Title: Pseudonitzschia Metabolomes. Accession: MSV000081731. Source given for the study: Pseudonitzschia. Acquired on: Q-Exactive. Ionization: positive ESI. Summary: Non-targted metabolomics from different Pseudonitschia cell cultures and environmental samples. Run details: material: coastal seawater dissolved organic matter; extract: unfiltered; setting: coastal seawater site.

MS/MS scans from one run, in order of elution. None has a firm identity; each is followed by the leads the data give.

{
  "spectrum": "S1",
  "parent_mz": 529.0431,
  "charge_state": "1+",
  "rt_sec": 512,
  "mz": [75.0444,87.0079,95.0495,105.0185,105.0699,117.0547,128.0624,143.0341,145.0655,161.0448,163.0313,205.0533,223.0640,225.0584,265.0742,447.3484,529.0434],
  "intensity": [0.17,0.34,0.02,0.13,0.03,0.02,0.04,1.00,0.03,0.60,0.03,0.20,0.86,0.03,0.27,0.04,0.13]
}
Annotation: Low-mass fragments fit 105.0185 C3H5O4+, 87.0079 C3H3O3+, 75.0444 C3H7O2+.

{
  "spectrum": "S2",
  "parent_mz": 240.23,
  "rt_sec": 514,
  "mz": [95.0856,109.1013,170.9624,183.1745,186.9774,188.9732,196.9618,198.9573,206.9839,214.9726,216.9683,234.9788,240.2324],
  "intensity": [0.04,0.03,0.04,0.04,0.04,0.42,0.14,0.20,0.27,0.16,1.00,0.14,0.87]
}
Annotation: Reads as inorganic or metal-containing ion.

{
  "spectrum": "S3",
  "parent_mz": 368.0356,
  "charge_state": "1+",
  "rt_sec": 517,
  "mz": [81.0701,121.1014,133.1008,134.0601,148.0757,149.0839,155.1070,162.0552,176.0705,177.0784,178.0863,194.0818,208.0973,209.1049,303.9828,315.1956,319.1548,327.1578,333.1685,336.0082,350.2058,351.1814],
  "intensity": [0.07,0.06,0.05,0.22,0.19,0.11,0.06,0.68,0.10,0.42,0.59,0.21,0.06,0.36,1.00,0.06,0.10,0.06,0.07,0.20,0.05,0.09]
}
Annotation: Low-mass fragments fit 155.1070 C9H15O2+, 133.1008 C10H13+, 121.1014 C9H13+, 81.0701 C6H9+.

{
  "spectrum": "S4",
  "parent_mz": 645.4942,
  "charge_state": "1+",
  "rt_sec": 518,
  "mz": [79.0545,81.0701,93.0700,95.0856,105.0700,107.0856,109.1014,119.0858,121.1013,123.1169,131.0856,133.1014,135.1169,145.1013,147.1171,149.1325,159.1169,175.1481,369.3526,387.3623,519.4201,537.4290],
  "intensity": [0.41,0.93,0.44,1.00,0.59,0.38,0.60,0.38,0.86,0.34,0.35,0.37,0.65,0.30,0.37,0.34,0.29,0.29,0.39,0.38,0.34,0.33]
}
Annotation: Low-mass fragments fit 159.1169 C12H15+, 149.1325 C11H17+, 147.1171 C11H15+, 145.1013 C11H13+, 135.1169 C10H15+, 133.1014 C10H13+, 131.0856 C10H11+, 123.1169 C9H15+, 121.1013 C9H13+, 119.0858 C9H11+, 109.1014 C8H13+, 107.0856 C8H11+, 105.0700 C8H9+, 95.0856 C7H11+, 93.0700 C7H9+, 81.0701 C6H9+, 79.0545 C6H7+.

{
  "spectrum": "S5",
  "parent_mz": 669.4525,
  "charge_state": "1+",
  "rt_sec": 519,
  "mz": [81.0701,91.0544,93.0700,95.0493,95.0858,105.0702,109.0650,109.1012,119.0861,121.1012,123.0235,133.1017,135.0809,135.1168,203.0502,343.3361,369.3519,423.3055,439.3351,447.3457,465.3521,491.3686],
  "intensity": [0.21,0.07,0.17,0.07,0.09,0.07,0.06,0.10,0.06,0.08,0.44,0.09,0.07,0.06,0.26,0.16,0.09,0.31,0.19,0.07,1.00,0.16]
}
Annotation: Low-mass fragments fit 135.1168 C10H15+, 135.0809 C9H11O+, 133.1017 C10H13+, 121.1012 C9H13+, 119.0861 C9H11+, 109.1012 C8H13+, 109.0650 C7H9O+, 105.0702 C8H9+, 95.0858 C7H11+, 95.0493 C6H7O+, 93.0700 C7H9+, 91.0544 C7H7+, 81.0701 C6H9+.

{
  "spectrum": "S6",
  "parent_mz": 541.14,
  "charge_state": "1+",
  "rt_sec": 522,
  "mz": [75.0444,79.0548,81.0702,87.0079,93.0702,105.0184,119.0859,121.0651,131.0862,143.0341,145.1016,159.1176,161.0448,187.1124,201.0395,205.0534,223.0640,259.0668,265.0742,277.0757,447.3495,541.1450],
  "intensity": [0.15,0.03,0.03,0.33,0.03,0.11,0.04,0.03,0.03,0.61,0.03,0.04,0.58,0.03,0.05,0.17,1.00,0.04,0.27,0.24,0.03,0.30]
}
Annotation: Low-mass fragments fit 105.0184 C3H5O4+, 87.0079 C3H3O3+, 75.0444 C3H7O2+.

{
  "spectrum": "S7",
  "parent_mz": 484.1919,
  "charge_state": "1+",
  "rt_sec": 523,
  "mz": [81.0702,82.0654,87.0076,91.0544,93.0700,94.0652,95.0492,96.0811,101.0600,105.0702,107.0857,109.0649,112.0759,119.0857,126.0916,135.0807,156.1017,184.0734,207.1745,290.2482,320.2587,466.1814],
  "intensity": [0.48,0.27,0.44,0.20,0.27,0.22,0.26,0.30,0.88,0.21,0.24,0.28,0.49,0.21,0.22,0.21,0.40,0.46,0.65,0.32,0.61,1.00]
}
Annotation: Low-mass fragments fit 135.0807 C9H11O+, 126.0916 C7H12NO+, 119.0857 C9H11+, 112.0759 C6H10NO+, 109.0649 C7H9O+, 107.0857 C8H11+, 105.0702 C8H9+, 101.0600 C5H9O2+, 96.0811 C6H10N+, 95.0492 C6H7O+, 94.0652 C6H8N+, 93.0700 C7H9+, 91.0544 C7H7+, 87.0076 C3H3O3+, 82.0654 C5H8N+, 81.0702 C6H9+.

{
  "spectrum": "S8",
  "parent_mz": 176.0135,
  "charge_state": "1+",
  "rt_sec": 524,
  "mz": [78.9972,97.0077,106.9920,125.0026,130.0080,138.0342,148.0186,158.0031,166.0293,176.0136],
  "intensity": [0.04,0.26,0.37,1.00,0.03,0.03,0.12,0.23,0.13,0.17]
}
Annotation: No confident match or formula.

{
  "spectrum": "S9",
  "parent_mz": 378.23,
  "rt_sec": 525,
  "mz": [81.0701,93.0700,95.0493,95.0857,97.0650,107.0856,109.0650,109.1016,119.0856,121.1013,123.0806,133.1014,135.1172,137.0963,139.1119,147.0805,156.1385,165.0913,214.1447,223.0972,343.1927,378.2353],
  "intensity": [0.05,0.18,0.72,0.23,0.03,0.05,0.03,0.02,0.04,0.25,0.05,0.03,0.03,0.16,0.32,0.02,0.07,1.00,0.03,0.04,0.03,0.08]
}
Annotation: Low-mass fragments fit 156.1385 C9H18NO+, 139.1119 C9H15O+, 137.0963 C9H13O+, 123.0806 C8H11O+, 121.1013 C9H13+, 95.0857 C7H11+, 95.0493 C6H7O+, 93.0700 C7H9+.

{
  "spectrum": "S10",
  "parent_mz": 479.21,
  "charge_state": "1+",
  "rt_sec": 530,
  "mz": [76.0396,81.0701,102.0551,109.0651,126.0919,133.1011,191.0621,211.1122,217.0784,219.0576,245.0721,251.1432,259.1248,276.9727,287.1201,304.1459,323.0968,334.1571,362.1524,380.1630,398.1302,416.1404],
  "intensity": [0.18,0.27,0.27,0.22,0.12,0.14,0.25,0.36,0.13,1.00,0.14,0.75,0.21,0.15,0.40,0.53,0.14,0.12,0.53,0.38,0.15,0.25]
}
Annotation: Low-mass fragments fit 133.1011 C10H13+, 126.0919 C7H12NO+, 109.0651 C7H9O+, 102.0551 C4H8NO2+, 81.0701 C6H9+, 76.0396 C2H6NO2+.

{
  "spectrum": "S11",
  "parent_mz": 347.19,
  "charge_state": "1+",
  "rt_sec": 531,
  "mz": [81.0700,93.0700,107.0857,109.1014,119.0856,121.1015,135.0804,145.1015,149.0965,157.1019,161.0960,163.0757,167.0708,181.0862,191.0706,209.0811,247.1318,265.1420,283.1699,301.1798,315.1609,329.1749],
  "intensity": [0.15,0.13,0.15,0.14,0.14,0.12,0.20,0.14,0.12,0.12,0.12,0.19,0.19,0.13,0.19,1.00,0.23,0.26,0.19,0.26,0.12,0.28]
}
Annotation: Low-mass fragments fit 157.1019 C12H13+, 149.0965 C10H13O+, 145.1015 C11H13+, 121.1015 C9H13+, 119.0856 C9H11+, 109.1014 C8H13+, 107.0857 C8H11+, 93.0700 C7H9+, 81.0700 C6H9+.

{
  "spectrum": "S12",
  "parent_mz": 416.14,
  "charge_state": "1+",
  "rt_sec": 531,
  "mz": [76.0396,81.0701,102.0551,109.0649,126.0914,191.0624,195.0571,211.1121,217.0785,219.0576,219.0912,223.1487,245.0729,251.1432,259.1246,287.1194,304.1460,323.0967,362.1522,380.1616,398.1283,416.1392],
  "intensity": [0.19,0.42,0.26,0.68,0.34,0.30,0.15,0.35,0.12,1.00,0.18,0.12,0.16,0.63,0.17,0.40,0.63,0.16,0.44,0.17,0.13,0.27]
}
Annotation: Low-mass fragments fit 126.0914 C7H12NO+, 109.0649 C7H9O+, 102.0551 C4H8NO2+, 81.0701 C6H9+, 76.0396 C2H6NO2+.

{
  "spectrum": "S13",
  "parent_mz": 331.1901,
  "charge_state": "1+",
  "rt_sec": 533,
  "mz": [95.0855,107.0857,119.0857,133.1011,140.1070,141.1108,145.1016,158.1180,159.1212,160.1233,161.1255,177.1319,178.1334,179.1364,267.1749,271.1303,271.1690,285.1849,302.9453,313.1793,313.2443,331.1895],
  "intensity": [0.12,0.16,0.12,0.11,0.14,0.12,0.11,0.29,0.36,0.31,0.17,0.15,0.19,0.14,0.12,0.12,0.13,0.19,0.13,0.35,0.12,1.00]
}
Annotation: Low-mass fragments fit 158.1180 C8H16NO2+, 145.1016 C11H13+, 133.1011 C10H13+, 119.0857 C9H11+, 107.0857 C8H11+, 95.0855 C7H11+.

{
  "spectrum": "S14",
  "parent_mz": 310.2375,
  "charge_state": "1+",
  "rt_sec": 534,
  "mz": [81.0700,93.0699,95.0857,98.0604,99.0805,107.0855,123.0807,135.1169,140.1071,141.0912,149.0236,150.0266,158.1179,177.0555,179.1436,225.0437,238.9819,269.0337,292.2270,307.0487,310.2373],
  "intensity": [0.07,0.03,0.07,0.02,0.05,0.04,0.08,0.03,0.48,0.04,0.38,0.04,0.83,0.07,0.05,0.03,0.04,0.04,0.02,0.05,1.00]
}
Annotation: Low-mass fragments fit 158.1179 C8H16NO2+, 140.1071 C8H14NO+, 123.0807 C8H11O+, 99.0805 C6H11O+, 95.0857 C7H11+, 81.0700 C6H9+.

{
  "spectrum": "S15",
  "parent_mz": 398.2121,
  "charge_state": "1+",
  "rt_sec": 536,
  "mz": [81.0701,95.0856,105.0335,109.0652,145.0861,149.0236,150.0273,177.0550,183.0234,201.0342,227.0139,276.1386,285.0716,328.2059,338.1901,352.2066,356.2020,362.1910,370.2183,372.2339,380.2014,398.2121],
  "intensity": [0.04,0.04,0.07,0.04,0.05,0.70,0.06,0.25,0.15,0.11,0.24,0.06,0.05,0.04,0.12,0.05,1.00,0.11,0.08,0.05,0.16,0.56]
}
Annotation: Unassigned.

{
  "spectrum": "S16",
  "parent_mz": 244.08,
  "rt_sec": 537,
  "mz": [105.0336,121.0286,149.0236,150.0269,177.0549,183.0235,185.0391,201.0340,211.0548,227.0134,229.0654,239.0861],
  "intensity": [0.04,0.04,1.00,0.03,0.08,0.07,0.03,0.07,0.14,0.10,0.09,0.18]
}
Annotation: Probably not a sample metabolite as such: calcium adduct ion, CaC10H20O2S+.

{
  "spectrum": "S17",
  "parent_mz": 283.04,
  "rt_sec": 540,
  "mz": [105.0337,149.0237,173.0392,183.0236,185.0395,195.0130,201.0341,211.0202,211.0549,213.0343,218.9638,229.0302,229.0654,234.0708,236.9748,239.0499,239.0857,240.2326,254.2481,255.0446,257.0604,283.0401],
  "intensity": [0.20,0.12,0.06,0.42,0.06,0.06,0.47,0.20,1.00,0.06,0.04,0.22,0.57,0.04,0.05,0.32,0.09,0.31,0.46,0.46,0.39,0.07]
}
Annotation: No confident match or formula.

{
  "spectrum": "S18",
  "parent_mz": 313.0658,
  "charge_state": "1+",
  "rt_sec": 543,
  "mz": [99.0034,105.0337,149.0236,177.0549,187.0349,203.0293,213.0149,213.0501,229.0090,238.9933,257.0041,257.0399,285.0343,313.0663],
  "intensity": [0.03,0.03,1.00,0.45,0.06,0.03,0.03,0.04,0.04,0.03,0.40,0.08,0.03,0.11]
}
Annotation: Not annotated.

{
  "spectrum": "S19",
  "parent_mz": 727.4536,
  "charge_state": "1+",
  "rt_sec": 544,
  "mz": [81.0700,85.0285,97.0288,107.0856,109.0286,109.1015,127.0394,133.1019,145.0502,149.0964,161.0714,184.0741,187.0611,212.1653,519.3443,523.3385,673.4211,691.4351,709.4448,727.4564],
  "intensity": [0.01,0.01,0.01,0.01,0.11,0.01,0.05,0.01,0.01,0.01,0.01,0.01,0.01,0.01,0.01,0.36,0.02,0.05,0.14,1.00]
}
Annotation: Low-mass fragments fit 127.0394 C6H7O3+, 109.0286 C6H5O2+.

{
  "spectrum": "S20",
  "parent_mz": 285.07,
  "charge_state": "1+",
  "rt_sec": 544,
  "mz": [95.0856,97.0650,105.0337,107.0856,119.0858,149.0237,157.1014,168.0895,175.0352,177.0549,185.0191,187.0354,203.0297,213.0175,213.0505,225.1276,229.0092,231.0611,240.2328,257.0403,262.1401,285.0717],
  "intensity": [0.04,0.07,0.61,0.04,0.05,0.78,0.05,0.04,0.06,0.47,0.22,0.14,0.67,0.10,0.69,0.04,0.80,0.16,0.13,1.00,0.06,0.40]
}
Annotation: Probably not a sample metabolite as such: calcium adduct ion, CaC9H17N4O2S+.

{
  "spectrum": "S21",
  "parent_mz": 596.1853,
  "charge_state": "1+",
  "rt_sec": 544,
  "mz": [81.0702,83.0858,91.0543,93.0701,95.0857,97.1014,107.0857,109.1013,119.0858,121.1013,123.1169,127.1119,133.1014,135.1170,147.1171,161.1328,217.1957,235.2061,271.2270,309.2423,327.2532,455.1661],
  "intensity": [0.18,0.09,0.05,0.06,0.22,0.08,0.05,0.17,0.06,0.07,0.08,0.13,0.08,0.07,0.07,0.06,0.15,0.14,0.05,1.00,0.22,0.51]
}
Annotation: Low-mass fragments fit 161.1328 C12H17+, 147.1171 C11H15+, 135.1170 C10H15+, 133.1014 C10H13+, 127.1119 C8H15O+, 123.1169 C9H15+, 121.1013 C9H13+, 119.0858 C9H11+, 109.1013 C8H13+, 107.0857 C8H11+, 97.1014 C7H13+, 95.0857 C7H11+, 93.0701 C7H9+, 83.0858 C6H11+, 81.0702 C6H9+.

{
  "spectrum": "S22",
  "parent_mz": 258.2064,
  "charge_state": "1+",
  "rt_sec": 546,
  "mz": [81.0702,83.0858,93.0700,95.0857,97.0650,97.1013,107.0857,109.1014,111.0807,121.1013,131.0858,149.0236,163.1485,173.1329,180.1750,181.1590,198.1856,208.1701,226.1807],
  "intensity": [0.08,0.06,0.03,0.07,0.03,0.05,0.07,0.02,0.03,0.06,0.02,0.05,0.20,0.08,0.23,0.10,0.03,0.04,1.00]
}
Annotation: Low-mass fragments fit 95.0857 C7H11+, 83.0858 C6H11+, 81.0702 C6H9+.
